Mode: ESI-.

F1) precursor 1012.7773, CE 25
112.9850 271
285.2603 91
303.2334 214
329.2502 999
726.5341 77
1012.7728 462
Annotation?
Likely formula C61H108NO8P ([M-H]-, ion C61H107NO8P-). Class: Glycerophospholipids. Eluted at 14.3 min.
Ranked candidates for C61H108NO8P [M-H]-: CCCCC=CCCCCCCCCCCC=COCC(COP(=O)(O)OCCNC(=O)CCCCCCCCCCCCCCC)OC(=O)CCC=CCC=CCC=CCC=CCC=CCCCCC, p=0.17; CCCCCC=CCC=CCC=CCC=CCC=CCCC(=O)OC(COC=CCCCCCCCCCCCCCC)COP(=O)(O)OCCNC(=O)CCCCCCCC=CCCCCCCCC, p=0.12; not listed, p=0.71
Peaks: 285.2603 = C21H33-; 303.2334 = C20H31O2-; 329.2502 = C22H33O2-; 1012.7728 = C61H107NO8P- (precursor)

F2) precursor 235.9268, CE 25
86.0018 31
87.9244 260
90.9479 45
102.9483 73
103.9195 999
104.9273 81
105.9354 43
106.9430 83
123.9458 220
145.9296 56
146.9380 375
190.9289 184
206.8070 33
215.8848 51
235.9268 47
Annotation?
Reads as inorganic or metal-containing ion. Eluted at 14.4 min.

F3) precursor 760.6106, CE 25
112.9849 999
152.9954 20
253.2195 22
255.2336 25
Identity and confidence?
Ion formula probably C44H81F3NO5-. This ion alone may not settle the call. Eluted at 14.3 min.

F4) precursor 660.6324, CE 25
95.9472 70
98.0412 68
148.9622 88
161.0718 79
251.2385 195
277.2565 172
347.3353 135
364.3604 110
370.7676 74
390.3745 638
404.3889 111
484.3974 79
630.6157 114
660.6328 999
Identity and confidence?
The ion is C43H82NO3-. A better scan would help confirm this. Eluted at 14.4 min.

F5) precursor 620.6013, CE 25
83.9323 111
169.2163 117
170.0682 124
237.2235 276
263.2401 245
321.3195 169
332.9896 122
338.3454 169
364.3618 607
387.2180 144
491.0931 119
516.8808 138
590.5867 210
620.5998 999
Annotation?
The ion is C40H78NO3-. Eluted at 14.3 min.

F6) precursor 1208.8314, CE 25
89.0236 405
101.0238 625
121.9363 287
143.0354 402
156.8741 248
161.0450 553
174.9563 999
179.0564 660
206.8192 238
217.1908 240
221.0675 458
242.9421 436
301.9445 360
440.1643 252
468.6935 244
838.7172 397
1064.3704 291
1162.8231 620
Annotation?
Ion formula probably C63H118NO20-. Eluted at 14.3 min.

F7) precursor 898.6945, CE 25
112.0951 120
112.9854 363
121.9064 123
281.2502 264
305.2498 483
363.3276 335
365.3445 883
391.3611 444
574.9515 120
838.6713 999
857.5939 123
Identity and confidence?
Tentatively the lipid PC O-42:3 (C50H96NO7P, [M+HCOO]-). Eluted at 14.4 min.
Peaks: 281.2502 = C18H33O2-; 305.2498 = C20H33O2-; 363.3276 = C24H43O2-; 365.3445 = C24H45O2-; 838.6713 = C49H93NO7P- loss of C2H4O2

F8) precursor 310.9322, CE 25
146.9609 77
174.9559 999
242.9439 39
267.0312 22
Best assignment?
Reads as inorganic or metal-containing ion. Eluted at 14.3 min.

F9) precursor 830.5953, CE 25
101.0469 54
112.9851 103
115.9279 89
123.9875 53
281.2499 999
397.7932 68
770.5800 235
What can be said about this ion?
Likely formula C44H84NO8P ([M+HCOO]-, ion C45H85NO10P-). Eluted at 14.4 min.
Peaks: 281.2499 = C18H33O2-

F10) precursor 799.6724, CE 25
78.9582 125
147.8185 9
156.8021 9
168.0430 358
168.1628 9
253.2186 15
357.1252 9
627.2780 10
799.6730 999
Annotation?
Likely formula C46H93N2O6P ([M-H]-, ion C46H92N2O6P-). Eluted at 14.3 min.
Peaks: 168.0430 = C4H11NO4P-; 253.2186 = C16H29O2-; 799.6730 = C46H92N2O6P- (precursor)

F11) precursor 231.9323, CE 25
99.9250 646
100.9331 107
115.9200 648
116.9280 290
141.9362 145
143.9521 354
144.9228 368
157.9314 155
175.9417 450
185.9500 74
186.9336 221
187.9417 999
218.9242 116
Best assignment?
Reads as inorganic or metal-containing ion. Eluted at 14.3 min.

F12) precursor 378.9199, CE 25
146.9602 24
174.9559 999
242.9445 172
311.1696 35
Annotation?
Reads as inorganic or metal-containing ion. Eluted at 14.4 min.

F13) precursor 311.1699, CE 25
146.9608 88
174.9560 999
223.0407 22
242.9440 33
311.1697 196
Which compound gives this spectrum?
Ion formula probably C17H27O3S-. The call may need more than this one scan. Much of the strong signal is not assigned to this ion. The spectrum may be mixed. Eluted at 14.3 min.

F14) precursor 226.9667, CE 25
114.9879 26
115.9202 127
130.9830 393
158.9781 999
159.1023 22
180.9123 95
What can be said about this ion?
Reads as inorganic or metal-containing ion. Eluted at 14.3 min.

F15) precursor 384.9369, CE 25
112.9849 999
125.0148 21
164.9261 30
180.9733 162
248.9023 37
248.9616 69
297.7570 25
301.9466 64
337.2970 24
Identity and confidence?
Reads as salt cluster ion (C6O6F9Na2-). Eluted at 14.3 min.

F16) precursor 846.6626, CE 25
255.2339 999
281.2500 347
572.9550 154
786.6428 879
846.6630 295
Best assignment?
Likely formula C46H92NO7P ([M+HCOO]-, ion C47H93NO9P-). Class: Glycerophospholipids. Eluted at 14.4 min.
Peaks: 255.2339 = C16H31O2-; 281.2500 = C18H33O2-; 786.6428 = C45H89NO7P- loss of C2H4O2; 846.6630 = C47H93NO9P- (precursor)

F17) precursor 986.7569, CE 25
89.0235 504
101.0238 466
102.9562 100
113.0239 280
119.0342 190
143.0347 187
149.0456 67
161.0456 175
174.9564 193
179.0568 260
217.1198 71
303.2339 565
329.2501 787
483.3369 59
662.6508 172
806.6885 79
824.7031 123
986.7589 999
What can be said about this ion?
Tentatively the lipid Hex2Cer 43:1;O2 (C55H105NO13, [M-H]-). This ion alone may not settle the call. Eluted at 14.3 min.
Peaks: 101.0238 = C4H5O3-; 113.0239 = C5H5O3-; 143.0347 = C6H7O4-; 149.0456 = C5H9O5-; 161.0456 = C6H9O5-; 179.0568 = C6H11O6-; 303.2339 = C20H31O2-; 329.2501 = C22H33O2-; 806.6885 = C49H92NO7- loss of C6H12O6; 824.7031 = C49H94NO8- loss of C6H10O5; 986.7589 = C55H104NO13- (precursor)

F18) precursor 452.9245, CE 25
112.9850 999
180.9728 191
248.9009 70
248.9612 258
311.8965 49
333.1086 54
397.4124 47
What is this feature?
Reads as inorganic or metal-containing ion. Eluted at 14.3 min.

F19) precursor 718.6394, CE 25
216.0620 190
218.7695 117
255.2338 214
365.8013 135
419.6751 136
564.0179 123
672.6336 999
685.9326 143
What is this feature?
Ion formula probably C45H84NO5-. A better scan would help confirm this. Eluted at 14.3 min.
Peaks: 255.2338 = C16H31O2-; 672.6336 = C44H82NO3- loss of CH2O2

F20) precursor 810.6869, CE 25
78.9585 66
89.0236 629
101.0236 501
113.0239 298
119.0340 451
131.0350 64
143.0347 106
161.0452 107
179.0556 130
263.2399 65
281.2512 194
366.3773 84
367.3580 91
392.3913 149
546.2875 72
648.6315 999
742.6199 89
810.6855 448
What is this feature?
Lipid HexCer 42:1;O2 (C48H93NO8, [M-H]-); chains and positions are not fixed. Eluted at 14.4 min.

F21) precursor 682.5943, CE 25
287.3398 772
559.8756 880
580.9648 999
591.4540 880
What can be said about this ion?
Ion formula probably C42H81ClNO3-. This ion alone may not settle the call. Much of the strong signal is not assigned to this ion. Eluted at 14.4 min.

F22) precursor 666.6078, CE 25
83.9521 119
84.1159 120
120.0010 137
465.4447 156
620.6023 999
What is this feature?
Ion formula probably C41H80NO5-. Eluted at 14.4 min.
Peaks: 620.6023 = C40H78NO3- loss of CH2O2

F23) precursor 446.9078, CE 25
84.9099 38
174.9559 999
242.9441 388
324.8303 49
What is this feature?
Reads as inorganic or metal-containing ion. Eluted at 14.4 min.

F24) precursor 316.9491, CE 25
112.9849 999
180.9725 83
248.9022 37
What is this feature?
Reads as inorganic or metal-containing ion. Eluted at 14.4 min.

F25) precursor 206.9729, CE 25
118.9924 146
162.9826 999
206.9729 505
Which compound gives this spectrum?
Reads as inorganic or metal-containing ion. Eluted at 14.3 min.

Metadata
Species: Homo sapiens
MS platform: ABI Sciex 6600 TripleTOF
Run details: strain: PLC/PRF/5 (PLC) hepatocellular carcinoma cell line; genotype: wild type; material: Cultured cells; chromatography: HILIC; ACQUITY UPLC BEH Amide (100 x 2.1mm,1.7um)
Study: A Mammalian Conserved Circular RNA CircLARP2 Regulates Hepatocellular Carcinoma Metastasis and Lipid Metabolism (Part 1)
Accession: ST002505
